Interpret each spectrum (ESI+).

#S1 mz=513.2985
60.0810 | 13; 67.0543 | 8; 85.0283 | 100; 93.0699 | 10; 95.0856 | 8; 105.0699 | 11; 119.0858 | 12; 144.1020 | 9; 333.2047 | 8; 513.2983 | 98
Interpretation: Best ion formula, uncertain: C26H45N2O6S+. Another ion of the same compound would help confirm this. Confidence 0.61. Observed at 5.2 min.
Peak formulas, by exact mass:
  513.2983: C26H45N2O6S+ precursor
  333.2047: C20H29O4+
  144.1020: C7H14NO2+
  119.0858: C9H11+
  105.0699: C8H9+
  95.0856: C7H11+
  93.0699: C7H9+
  85.0283: C4H5O2+
  67.0543: C5H7+
  60.0810: C3H10N+

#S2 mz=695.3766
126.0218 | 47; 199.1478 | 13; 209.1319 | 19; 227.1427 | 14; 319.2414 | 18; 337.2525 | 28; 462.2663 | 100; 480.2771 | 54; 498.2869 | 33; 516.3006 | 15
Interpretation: Composition C32H59N2O12S+; not identified further. Class: Steroids and steroid derivatives. Confidence 0.92. Observed at 5.2 min.
Peak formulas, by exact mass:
  516.3006: C22H46NO12+
  498.2869: C26H44NO6S+
  227.1427: C16H19O+
  199.1478: C15H19+
  126.0218: C2H8NO3S+

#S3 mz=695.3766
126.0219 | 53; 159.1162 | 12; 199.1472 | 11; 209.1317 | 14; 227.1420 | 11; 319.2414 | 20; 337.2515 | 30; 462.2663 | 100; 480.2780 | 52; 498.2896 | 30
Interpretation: Composition C32H59N2O12S+; not identified further. Class: Steroids and steroid derivatives. Confidence 0.92. Observed at 5.3 min.
Peak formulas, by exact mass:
  480.2780: C22H42NO10+
  227.1420: C16H19O+
  199.1472: C15H19+
  159.1162: C12H15+
  126.0219: C2H8NO3S+

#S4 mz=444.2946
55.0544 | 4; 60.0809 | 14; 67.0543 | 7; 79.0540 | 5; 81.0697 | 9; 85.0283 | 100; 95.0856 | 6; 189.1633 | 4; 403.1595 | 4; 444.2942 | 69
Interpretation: Tentatively the lipid CAR 16:2;O3 (C23H41NO7, [M+H]+). Confidence 0.85. Observed at 5.4 min.
Peak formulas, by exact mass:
  444.2942: C23H42NO7+ precursor
  95.0856: C7H11+
  85.0283: C4H5O2+
  81.0697: C6H9+
  79.0540: C6H7+
  67.0543: C5H7+
  60.0809: C3H10N+
  55.0544: C4H7+

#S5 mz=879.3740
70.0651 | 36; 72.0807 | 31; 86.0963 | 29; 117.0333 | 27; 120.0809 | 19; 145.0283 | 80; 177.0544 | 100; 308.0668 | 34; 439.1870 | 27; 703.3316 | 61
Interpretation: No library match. Formula: undetermined. Low-mass fragments fit 120.0809 C8H10N+, 86.0963 C5H12N+, 72.0807 C4H10N+, 70.0651 C4H8N+. Observed at 5.4 min.

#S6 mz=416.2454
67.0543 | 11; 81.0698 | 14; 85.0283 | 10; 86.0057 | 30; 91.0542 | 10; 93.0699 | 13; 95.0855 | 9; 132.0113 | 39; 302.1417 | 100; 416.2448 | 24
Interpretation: Best ion formula, uncertain: C21H38NO5S+. Another ion of the same compound would help confirm this. Confidence 0.66. Observed at 5.4 min.
Peak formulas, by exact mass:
  416.2448: C21H38NO5S+ precursor
  302.1417: C14H24NO4S+
  132.0113: C4H6NO2S+
  95.0855: C7H11+
  93.0699: C7H9+
  91.0542: C7H7+
  86.0057: C3H4NS+
  85.0283: C4H5O2+
  81.0698: C6H9+
  67.0543: C5H7+

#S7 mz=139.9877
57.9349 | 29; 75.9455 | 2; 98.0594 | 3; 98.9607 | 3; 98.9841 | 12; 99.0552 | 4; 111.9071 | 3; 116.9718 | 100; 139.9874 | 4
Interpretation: Likely inorganic or metal-containing ion. A better scan would help confirm this. Confidence 0.78. Observed at 5.4 min.

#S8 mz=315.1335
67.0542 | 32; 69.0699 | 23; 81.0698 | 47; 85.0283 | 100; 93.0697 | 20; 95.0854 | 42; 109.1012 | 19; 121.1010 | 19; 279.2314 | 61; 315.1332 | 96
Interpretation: Best ion formula, uncertain: C17H19N2O4+. A better scan would help confirm this. Confidence 0.78. Observed at 5.5 min.
Peak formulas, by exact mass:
  315.1332: C17H19N2O4+ precursor
  121.1010: C9H13+
  109.1012: C8H13+
  95.0854: C7H11+
  93.0697: C7H9+
  85.0283: C4H5O2+
  81.0698: C6H9+
  69.0699: C5H9+
  67.0542: C5H7+

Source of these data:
Organism or sample type: Mus musculus
MS platform: Q Exactive
Preparation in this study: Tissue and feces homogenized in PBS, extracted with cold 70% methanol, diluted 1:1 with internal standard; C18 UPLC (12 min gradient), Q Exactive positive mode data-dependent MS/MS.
This injection: material: cecum; extract: 70% methanol
Study: BAAT knockout mouse metabolome
MassIVE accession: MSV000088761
